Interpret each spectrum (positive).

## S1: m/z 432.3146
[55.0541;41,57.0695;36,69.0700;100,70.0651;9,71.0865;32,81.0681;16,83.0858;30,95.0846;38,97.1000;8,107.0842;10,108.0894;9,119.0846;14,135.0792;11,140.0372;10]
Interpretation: Ranked ion formulas (unconfirmed): C23H46NO4S+ 0.63. The first would be C23H45NO4S as [M+H]+. Under C23H46NO4S+: assigned ions: 140.0372 C3H10NO3S+, 119.0846 C9H11+, 95.0846 C7H11+, 83.0858 C6H11+, 71.0865 C5H11+, 70.0651 C4H8N+, 69.0700 C5H9+, 57.0695 C4H9+, 55.0541 C4H7+. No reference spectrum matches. It comes off at 6.7 min.

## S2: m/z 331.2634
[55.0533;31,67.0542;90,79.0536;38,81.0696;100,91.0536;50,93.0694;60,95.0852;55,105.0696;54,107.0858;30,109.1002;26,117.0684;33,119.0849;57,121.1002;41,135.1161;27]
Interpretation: A weak lead: FA 22:4;O, C22H36O3, [M+H-H2O]+. Estimated probability 0.76. It comes off at 6.8 min.
Assigned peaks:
- m/z 55.0533 C4H7+
- m/z 67.0542 C5H7+
- m/z 79.0536 C6H7+
- m/z 81.0696 C6H9+
- m/z 91.0536 C7H7+
- m/z 93.0694 C7H9+
- m/z 95.0852 C7H11+
- m/z 105.0696 C8H9+
- m/z 107.0858 C8H11+
- m/z 109.1002 C8H13+
- m/z 119.0849 C9H11+
- m/z 121.1002 C9H13+
- m/z 135.1161 C10H15+

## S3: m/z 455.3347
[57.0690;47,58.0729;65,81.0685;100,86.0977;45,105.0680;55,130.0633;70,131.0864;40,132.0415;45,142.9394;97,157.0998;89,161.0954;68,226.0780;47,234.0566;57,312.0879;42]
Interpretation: Fragments with one fitting formula: 57.0690 C4H9+. Formula: undetermined. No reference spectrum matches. It comes off at 6.9 min.

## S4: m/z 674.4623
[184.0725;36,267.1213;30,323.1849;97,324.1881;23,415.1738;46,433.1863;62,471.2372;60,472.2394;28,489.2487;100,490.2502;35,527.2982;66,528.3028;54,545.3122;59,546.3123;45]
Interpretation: Formula: undetermined. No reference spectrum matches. It comes off at 6.8 min.

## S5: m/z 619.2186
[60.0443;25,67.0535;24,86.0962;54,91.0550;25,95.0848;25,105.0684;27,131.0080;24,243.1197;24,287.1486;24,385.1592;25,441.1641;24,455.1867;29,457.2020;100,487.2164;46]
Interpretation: Fragments with one fitting formula: 95.0848 C7H11+, 91.0550 C7H7+, 86.0962 C5H12N+, 67.0535 C5H7+, 60.0443 C2H6NO+. Commonly read as 91.0550 (benzyl or tropylium), 86.0962 (leucine or isoleucine immonium), though other structures fit. Formula: undetermined. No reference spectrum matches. It comes off at 6.7 min.

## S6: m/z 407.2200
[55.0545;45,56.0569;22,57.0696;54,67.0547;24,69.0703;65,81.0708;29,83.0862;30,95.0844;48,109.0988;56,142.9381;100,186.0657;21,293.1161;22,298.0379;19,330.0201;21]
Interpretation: Fragments with one fitting formula: 83.0862 C6H11+, 69.0703 C5H9+, 67.0547 C5H7+, 57.0696 C4H9+, 55.0545 C4H7+. Formula: undetermined. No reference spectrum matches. It comes off at 6.7 min.

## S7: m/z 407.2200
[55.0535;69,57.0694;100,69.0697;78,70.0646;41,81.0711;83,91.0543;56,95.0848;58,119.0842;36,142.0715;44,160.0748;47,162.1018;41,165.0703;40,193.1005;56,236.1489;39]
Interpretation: Fragments with one fitting formula: 162.1018 C9H12N3+, 95.0848 C7H11+, 91.0543 C7H7+, 70.0646 C4H8N+, 69.0697 C5H9+, 57.0694 C4H9+, 55.0535 C4H7+. Commonly read as 91.0543 (benzyl or tropylium), 70.0646 (proline immonium), though other structures fit. Formula: undetermined. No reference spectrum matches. It comes off at 6.7 min.

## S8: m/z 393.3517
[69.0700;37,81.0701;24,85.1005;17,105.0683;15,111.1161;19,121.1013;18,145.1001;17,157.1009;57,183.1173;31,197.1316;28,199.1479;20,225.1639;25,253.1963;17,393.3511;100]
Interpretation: C29H45+; most likely C29H48O2 as [M+H-2H2O]+. No structure assigned. Estimated probability 0.74. It comes off at 7.0 min.
Assigned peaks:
- m/z 69.0700 C5H9+
- m/z 81.0701 C6H9+
- m/z 85.1005 C6H13+
- m/z 111.1161 C8H15+
- m/z 121.1013 C9H13+
- m/z 145.1001 C11H13+
- m/z 157.1009 C12H13+
- m/z 183.1173 C14H15+
- m/z 197.1316 C15H17+
- m/z 199.1479 C15H19+
- m/z 225.1639 C17H21+
- m/z 253.1963 C19H25+
- m/z 393.3511 C29H45+ (precursor)

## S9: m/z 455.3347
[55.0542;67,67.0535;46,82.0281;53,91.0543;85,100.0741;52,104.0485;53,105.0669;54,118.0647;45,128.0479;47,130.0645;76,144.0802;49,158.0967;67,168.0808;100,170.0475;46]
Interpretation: Best ion formula, uncertain: C24H48NaO6+. This scan alone may not settle the call. It comes off at 6.9 min.

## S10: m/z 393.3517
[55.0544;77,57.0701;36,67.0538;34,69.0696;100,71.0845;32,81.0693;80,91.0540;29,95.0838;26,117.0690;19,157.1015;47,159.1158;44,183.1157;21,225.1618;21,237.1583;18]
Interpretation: Best ion formula, uncertain: C29H45+. Estimated probability 0.85. It comes off at 7.0 min.
Assigned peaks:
- m/z 55.0544 C4H7+
- m/z 57.0701 C4H9+
- m/z 67.0538 C5H7+
- m/z 69.0696 C5H9+
- m/z 81.0693 C6H9+
- m/z 91.0540 C7H7+
- m/z 117.0690 C9H9+
- m/z 157.1015 C12H13+
- m/z 159.1158 C12H15+
- m/z 183.1157 C14H15+

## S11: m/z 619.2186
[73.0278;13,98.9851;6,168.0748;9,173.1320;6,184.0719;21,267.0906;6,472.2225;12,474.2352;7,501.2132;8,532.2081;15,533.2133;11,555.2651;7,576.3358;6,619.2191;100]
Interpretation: Fragments with one fitting formula: 173.1320 C13H17+, 73.0278 C3H5O2+. Formula: undetermined. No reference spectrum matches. It comes off at 6.7 min.

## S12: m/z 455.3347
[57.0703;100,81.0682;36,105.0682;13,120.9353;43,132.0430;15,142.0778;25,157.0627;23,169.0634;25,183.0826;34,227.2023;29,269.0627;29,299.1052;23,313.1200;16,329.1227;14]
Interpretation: Best ion formula, uncertain: C24H48NaO6+. This scan alone may not settle the call. It comes off at 7.0 min.

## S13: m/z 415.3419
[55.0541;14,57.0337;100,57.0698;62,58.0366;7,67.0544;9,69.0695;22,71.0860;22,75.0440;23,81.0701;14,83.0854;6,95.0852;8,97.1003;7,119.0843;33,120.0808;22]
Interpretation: Fragments with one fitting formula: 120.0808 C8H10N+, 97.1003 C7H13+, 95.0852 C7H11+, 83.0854 C6H11+, 81.0701 C6H9+, 75.0440 C3H7O2+, 71.0860 C5H11+, 69.0695 C5H9+, 67.0544 C5H7+, 57.0698 C4H9+, 57.0337 C3H5O+, 55.0541 C4H7+. Commonly read as 120.0808 (phenylalanine immonium), though other structures fit. Formula: undetermined. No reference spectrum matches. It comes off at 6.9 min.

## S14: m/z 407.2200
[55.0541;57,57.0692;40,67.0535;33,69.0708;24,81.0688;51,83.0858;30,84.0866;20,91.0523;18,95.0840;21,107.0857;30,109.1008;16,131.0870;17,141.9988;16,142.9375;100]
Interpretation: Fragments with one fitting formula: 109.1008 C8H13+, 107.0857 C8H11+, 83.0858 C6H11+, 67.0535 C5H7+, 57.0692 C4H9+, 55.0541 C4H7+. Formula: undetermined. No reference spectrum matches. It comes off at 6.7 min.

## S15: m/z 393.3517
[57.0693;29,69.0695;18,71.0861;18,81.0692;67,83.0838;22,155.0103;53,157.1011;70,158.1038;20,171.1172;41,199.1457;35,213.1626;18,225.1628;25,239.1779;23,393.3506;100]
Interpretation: Best ion formula, uncertain: C29H45+. Estimated probability 0.82. It comes off at 6.8 min.
Assigned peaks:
- m/z 57.0693 C4H9+
- m/z 69.0695 C5H9+
- m/z 71.0861 C5H11+
- m/z 81.0692 C6H9+
- m/z 157.1011 C12H13+
- m/z 171.1172 C13H15+
- m/z 213.1626 C16H21+
- m/z 225.1628 C17H21+
- m/z 239.1779 C18H23+
- m/z 393.3506 C29H45+ (precursor)

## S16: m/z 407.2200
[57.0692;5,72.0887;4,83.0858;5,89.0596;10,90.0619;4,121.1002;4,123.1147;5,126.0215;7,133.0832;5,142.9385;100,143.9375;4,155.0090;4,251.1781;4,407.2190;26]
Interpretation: Fragments with one fitting formula: 89.0596 C4H9O2+, 83.0858 C6H11+, 57.0692 C4H9+. Formula: undetermined. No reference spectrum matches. It comes off at 6.7 min.

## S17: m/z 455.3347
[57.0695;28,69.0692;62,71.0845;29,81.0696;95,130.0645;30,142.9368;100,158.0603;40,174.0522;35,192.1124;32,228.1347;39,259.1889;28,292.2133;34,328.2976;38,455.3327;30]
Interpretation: Best ion formula, uncertain: C24H48NaO6+. This scan alone may not settle the call. It comes off at 6.9 min.

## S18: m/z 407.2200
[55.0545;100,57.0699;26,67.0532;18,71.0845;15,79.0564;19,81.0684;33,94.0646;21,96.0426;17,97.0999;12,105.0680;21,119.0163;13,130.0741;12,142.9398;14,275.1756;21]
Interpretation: Fragments with one fitting formula: 94.0646 C6H8N+, 57.0699 C4H9+, 55.0545 C4H7+. Formula: undetermined. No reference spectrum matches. It comes off at 6.7 min.

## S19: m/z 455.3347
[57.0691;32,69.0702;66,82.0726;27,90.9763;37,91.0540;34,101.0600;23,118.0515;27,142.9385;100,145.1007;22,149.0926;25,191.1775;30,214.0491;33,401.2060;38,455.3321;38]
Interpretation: Fragments with one fitting formula: 145.1007 C11H13+, 101.0600 C5H9O2+, 91.0540 C7H7+, 69.0702 C5H9+, 57.0691 C4H9+. Commonly read as 91.0540 (benzyl or tropylium), though other structures fit. Formula: undetermined. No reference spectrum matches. It comes off at 7.0 min.

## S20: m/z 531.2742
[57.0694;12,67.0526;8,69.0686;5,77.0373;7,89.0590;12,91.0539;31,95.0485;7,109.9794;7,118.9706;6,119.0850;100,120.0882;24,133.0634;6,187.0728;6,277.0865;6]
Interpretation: Fragments with one fitting formula: 119.0850 C9H11+, 91.0539 C7H7+, 89.0590 C4H9O2+, 57.0694 C4H9+. Commonly read as 91.0539 (benzyl or tropylium), though other structures fit. Formula: undetermined. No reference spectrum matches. It comes off at 6.9 min.

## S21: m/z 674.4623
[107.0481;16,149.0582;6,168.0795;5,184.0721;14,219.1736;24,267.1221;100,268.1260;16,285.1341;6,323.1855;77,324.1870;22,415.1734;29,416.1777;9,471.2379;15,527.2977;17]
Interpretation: Likely CC(C)(C)c1cc(CCC(=O)OCC(CO)(CO)COC(=O)CCc2cc(C(C)(C)C)c(O)c(C(C)(C)C)c2)cc(C(C)(C)C)c1O (C39H60O8, [M+NH4]+). Estimated probability 0.74. It comes off at 6.8 min.
Assigned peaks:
- m/z 184.0721 C9H12O4+•
- m/z 219.1736 C15H23O+ (*Cc1cc(C(C)(C)C)c(O)c(C(C)(C)C)c1)
- m/z 267.1221 C14H19O5+
- m/z 285.1341 C14H21O6+
- m/z 323.1855 C18H27O5+
Chance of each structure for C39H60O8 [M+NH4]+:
- CC(C)(C)c1cc(CCC(=O)OCC(CO)(CO)COC(=O)CCc2cc(C(C)(C)C)c(O)c(C(C)(C)C)c2)cc(C(C)(C)C)c1O, p=74%
- none of these, p=26%

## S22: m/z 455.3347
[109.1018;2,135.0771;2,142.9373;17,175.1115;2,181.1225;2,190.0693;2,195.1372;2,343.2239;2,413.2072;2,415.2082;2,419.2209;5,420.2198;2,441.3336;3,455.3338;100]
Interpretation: Best ion formula, uncertain: C24H48NaO6+. This scan alone may not settle the call. It comes off at 6.9 min.

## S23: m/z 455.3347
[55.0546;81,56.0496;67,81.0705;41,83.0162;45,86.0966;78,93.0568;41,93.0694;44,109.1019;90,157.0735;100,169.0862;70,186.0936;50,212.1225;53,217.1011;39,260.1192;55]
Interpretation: Fragments with one fitting formula: 109.1019 C8H13+, 93.0694 C7H9+, 86.0966 C5H12N+, 81.0705 C6H9+, 56.0496 C3H6N+, 55.0546 C4H7+. Commonly read as 86.0966 (leucine or isoleucine immonium), though other structures fit. Formula: undetermined. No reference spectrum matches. It comes off at 6.9 min.

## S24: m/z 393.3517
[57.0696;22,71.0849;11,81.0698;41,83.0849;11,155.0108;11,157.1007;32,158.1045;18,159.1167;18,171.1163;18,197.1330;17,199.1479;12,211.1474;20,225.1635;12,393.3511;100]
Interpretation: C29H45+; most likely C29H48O2 as [M+H-2H2O]+. No structure assigned. Estimated probability 0.74. It comes off at 6.9 min.
Assigned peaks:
- m/z 57.0696 C4H9+
- m/z 71.0849 C5H11+
- m/z 81.0698 C6H9+
- m/z 83.0849 C6H11+
- m/z 157.1007 C12H13+
- m/z 159.1167 C12H15+
- m/z 171.1163 C13H15+
- m/z 197.1330 C15H17+
- m/z 199.1479 C15H19+
- m/z 211.1474 C16H19+
- m/z 225.1635 C17H21+
- m/z 393.3511 C29H45+ (precursor)

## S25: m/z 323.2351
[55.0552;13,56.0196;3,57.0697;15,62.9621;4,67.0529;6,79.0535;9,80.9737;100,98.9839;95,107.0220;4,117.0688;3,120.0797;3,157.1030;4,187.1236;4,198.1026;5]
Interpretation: Fragments with one fitting formula: 79.0535 C6H7+, 57.0697 C4H9+. Ranked ion formulas (unconfirmed): C16H36O4P+ 0.24. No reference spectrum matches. It comes off at 6.7 min.

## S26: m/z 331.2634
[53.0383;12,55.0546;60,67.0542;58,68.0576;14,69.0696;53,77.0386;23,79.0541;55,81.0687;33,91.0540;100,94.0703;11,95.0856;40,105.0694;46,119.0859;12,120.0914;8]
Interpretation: C22H35O2+; most likely C22H34O2 as [M+H]+. No structure assigned. Estimated probability 0.85. It comes off at 6.8 min.
Assigned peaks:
- m/z 53.0383 C4H5+
- m/z 55.0546 C4H7+
- m/z 67.0542 C5H7+
- m/z 69.0696 C5H9+
- m/z 77.0386 C6H5+
- m/z 79.0541 C6H7+
- m/z 91.0540 C7H7+
- m/z 95.0856 C7H11+
- m/z 105.0694 C8H9+
- m/z 119.0859 C9H11+

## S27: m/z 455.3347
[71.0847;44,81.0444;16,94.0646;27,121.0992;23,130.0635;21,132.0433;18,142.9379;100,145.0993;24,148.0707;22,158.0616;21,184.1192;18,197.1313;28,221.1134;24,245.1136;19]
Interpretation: Fragments with one fitting formula: 94.0646 C6H8N+, 81.0444 C4H5N2+, 71.0847 C5H11+. Formula: undetermined. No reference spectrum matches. It comes off at 7.0 min.

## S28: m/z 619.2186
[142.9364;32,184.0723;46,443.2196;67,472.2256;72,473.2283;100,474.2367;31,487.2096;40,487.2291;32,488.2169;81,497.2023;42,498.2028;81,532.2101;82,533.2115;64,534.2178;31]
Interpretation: Formula: undetermined. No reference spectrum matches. It comes off at 6.7 min.

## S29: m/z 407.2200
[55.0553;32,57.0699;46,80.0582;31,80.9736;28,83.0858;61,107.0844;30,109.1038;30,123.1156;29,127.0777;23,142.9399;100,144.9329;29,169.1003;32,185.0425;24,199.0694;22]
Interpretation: Best ion formula, uncertain: C24H32NaO4+. It comes off at 6.8 min.

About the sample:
Organism or sample type: Tunicata
Instrument: 6545 Q-TOF LC/MS
Preparation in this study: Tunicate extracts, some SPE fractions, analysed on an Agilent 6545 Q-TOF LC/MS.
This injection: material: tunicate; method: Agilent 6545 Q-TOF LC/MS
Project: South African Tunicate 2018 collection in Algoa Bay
